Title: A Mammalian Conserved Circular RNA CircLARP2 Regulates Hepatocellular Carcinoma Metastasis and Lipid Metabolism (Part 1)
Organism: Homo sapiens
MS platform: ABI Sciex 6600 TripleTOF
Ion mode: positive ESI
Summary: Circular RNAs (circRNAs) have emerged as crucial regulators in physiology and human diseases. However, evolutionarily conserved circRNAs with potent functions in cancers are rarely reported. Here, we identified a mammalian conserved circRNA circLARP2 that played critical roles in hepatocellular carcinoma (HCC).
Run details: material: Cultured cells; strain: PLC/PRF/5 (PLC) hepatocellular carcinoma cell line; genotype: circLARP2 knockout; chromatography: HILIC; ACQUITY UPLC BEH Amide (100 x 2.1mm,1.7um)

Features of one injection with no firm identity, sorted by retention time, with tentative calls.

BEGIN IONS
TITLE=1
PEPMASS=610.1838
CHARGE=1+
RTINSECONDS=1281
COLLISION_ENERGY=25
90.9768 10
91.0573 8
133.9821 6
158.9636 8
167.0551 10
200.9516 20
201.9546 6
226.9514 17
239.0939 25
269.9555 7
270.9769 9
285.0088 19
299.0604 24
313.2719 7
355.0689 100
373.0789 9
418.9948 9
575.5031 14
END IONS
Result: Likely siloxane background ion. Confidence 0.95.

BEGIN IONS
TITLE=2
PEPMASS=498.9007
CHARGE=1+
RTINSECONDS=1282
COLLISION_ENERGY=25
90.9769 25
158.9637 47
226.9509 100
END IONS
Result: Likely salt cluster ion: C7H3O10F6Na6+. Confidence 0.96.

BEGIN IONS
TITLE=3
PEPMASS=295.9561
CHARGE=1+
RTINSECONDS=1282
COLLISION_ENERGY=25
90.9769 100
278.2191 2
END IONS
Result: Likely inorganic or metal-containing ion. Confidence 0.80.
